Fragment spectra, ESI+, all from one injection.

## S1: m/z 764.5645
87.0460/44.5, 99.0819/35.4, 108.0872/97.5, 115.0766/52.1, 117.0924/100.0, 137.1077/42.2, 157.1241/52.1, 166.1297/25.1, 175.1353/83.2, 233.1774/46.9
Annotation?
A weak lead: PC O-36:6, C44H78NO7P, [M+H]+. This scan alone may not settle the call. Retention 9.6 min.
Peak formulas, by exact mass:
- 233.1774 C12H25O4+
- 175.1353 C9H19O3+
- 157.1241 C9H17O2+
- 117.0924 C6H13O2+
- 115.0766 C6H11O2+
- 99.0819 C6H11O+
- 87.0460 C4H7O2+

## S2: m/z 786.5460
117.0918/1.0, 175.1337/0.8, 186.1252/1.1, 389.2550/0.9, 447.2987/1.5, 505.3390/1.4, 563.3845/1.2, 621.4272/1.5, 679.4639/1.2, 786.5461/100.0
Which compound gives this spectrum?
Ion formula probably C44H78NNaO7P+. Another ion of the same compound would help confirm this. Retention 9.6 min.
Peak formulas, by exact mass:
- 786.5461 C44H78NNaO7P+ (precursor)
- 186.1252 C11H17NNa+
- 175.1337 C9H19O3+
- 117.0918 C6H13O2+

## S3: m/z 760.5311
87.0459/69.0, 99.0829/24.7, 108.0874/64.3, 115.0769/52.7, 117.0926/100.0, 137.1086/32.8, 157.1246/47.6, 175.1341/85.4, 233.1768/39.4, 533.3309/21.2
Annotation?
By mass alone: 99.0829 C6H11O+, 87.0459 C4H7O2+. Retention 9.7 min.

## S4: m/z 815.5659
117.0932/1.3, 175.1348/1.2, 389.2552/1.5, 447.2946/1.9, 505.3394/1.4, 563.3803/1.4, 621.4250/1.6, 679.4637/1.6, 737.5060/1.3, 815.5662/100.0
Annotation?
Ion formula probably C46H81NaO8P+. Another ion of the same compound would help confirm this. Retention 9.8 min.

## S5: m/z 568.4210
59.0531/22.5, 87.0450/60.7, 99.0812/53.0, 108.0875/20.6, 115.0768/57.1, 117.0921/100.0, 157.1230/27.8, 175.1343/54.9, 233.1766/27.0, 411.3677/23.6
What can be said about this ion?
By mass alone: 87.0450 C4H7O2+. Retention 10.2 min.

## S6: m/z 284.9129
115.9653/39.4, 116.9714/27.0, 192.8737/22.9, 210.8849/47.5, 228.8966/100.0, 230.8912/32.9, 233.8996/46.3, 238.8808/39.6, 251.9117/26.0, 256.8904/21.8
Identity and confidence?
Reads as inorganic or metal-containing ion. Retention 10.2 min.

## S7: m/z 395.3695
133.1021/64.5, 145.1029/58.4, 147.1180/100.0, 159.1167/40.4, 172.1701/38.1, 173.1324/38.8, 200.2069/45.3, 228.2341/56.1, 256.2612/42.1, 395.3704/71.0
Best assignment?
Ion formula probably C29H47+. This scan alone may not settle the call. Retention 10.3 min.
Peak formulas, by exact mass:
- 395.3704 C29H47+ (precursor)
- 173.1324 C13H17+
- 159.1167 C12H15+
- 147.1180 C11H15+
- 145.1029 C11H13+
- 133.1021 C10H13+

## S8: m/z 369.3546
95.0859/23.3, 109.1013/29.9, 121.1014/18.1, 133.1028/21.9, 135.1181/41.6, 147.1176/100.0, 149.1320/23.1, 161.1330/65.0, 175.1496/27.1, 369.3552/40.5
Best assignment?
Composition C27H45+; not identified further. This scan alone may not settle the call. Retention 10.4 min.
Peak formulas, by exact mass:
- 369.3552 C27H45+ (precursor)
- 175.1496 C13H19+
- 161.1330 C12H17+
- 149.1320 C11H17+
- 147.1176 C11H15+
- 135.1181 C10H15+
- 133.1028 C10H13+
- 121.1014 C9H13+
- 109.1013 C8H13+
- 95.0859 C7H11+

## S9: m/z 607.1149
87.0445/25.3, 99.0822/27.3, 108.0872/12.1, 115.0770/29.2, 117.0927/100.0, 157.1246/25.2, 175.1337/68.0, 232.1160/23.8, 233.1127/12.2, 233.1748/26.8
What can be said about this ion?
By mass alone: 87.0445 C4H7O2+. Retention 10.6 min.

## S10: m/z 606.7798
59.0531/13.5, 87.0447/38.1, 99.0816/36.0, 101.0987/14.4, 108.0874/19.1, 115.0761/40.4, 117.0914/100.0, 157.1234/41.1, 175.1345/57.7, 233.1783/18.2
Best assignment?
By mass alone: 101.0987 C6H13O+, 87.0447 C4H7O2+. Retention 10.6 min.

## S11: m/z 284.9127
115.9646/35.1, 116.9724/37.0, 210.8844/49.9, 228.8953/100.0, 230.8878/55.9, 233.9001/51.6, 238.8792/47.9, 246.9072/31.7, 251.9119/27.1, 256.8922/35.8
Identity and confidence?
Reads as inorganic or metal-containing ion. Retention 10.8 min.

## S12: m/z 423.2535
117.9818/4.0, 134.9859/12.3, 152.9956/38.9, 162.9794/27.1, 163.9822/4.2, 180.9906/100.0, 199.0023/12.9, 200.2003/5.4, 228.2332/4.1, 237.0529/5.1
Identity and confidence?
Ion C20H40O7P+, likely [M+H]+ of C20H39O7P; structure open. This scan alone may not settle the call. Retention 10.8 min.
Candidates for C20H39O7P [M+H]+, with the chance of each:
- 0.50 dibutyl 2-dibutoxyphosphorylbutanedioate, CCCCOC(=O)CC(C(=O)OCCCC)P(=O)(OCCCC)OCCCC
- 0.50 not listed
Peak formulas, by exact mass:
- 237.0529 C8H14O6P+
- 180.9906 C4H6O6P+
- 162.9794 C4H4O5P+
- 152.9956 C3H6O5P+
- 134.9859 C3H4O4P+

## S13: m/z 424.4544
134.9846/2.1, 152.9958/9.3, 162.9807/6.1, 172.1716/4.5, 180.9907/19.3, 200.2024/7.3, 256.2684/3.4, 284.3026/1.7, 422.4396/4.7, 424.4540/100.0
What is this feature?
Composition C28H58NO+; not identified further. This scan alone may not settle the call. Retention 10.8 min.

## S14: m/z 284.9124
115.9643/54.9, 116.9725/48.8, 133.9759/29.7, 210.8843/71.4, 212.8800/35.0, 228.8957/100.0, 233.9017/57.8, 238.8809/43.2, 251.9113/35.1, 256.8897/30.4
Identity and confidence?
Reads as inorganic or metal-containing ion. Retention 11.2 min.

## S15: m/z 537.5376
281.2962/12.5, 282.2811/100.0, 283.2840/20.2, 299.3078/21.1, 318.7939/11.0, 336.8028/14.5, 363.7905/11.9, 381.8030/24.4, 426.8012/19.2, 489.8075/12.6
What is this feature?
Tentatively N-[2-(hexadecanoylamino)ethyl]hexadecanamide, CCCCCCCCCCCCCCCC(=O)NCCNC(=O)CCCCCCCCCCCCCCC or a related isomer (C34H68N2O2, [M+H]+). Likely class: Fatty Acyls. Retention 11.3 min.
Candidates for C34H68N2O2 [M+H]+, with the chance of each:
- 0.65 N-[2-(hexadecanoylamino)ethyl]hexadecanamide, CCCCCCCCCCCCCCCC(=O)NCCNC(=O)CCCCCCCCCCCCCCC
- 0.35 not listed
Peak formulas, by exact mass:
- 299.3078 C18H39N2O+
- 282.2811 C18H36NO+
- 281.2962 C18H37N2+

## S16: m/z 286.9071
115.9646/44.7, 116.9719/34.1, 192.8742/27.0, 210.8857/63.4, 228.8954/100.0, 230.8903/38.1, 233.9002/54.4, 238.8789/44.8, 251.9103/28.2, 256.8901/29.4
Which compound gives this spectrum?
Reads as inorganic or metal-containing ion. Retention 11.6 min.

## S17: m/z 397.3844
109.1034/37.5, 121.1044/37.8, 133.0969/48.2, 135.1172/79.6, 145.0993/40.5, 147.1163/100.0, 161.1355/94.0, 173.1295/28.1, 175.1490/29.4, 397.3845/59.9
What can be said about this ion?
Ion formula probably C29H49+. This scan alone may not settle the call. Retention 11.7 min.
Peak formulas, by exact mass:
- 397.3845 C29H49+ (precursor)
- 175.1490 C13H19+
- 161.1355 C12H17+
- 147.1163 C11H15+
- 135.1172 C10H15+
- 109.1034 C8H13+

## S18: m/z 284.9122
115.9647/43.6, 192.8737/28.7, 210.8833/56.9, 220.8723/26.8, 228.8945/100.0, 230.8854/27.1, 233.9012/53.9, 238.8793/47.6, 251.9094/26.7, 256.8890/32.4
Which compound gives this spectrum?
Reads as inorganic or metal-containing ion. Retention 11.8 min.

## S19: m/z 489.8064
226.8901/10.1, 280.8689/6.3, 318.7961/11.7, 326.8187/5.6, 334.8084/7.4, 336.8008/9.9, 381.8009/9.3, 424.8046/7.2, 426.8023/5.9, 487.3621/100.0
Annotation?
Reads as inorganic or metal-containing ion. Retention 12.1 min.

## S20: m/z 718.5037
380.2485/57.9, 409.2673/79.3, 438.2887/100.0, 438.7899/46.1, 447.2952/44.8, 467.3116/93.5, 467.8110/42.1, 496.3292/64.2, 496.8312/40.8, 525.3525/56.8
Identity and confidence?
Formula candidates: C38H73NO9P+, score 0.15. Retention 12.1 min.

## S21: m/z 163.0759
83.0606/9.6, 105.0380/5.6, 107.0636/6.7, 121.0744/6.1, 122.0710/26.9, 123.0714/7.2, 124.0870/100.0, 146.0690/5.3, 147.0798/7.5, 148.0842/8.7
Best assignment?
Ion formula probably C10H11O2+. Much of the strong signal is not assigned to this ion. Retention 12.1 min.

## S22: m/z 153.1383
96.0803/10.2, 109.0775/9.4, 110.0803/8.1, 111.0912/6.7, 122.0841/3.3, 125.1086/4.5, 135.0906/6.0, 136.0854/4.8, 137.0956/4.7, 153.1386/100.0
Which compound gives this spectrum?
Composition C9H17N2+; not identified further. Retention 12.2 min.

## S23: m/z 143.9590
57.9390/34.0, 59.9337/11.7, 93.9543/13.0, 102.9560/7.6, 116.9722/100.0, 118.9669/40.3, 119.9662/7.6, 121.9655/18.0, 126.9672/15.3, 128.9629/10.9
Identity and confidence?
Reads as inorganic or metal-containing ion. Retention 12.2 min.

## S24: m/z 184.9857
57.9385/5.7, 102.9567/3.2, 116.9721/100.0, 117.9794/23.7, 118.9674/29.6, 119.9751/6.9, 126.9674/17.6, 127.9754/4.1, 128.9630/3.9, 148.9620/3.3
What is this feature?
Reads as inorganic or metal-containing ion. Retention 12.2 min.

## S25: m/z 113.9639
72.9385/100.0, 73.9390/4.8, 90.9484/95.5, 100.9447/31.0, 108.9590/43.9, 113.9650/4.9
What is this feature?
Reads as inorganic or metal-containing ion. Retention 12.4 min.

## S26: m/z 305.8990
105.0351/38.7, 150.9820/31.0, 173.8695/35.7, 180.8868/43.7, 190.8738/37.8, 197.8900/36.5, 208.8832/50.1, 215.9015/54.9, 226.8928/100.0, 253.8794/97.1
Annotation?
Reads as inorganic or metal-containing ion. Retention 12.4 min.

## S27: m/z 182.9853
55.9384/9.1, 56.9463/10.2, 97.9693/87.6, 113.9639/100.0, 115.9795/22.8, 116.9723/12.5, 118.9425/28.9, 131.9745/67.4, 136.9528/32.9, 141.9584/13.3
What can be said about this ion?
Reads as inorganic or metal-containing ion. Retention 12.4 min.

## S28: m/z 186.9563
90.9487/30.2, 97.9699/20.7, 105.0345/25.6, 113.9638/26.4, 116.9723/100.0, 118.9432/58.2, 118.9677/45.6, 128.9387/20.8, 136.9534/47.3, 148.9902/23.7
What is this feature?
Reads as inorganic or metal-containing ion. Retention 12.5 min.

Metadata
Source: Homo sapiens
Mass spectrometer: maXis
Preparation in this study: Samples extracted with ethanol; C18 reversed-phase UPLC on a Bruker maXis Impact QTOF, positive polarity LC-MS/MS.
Sample: method: C18 RP-UPLC maXis Impact positive mode; clinical group: healthy late preterm infant; material: skin swab
MassIVE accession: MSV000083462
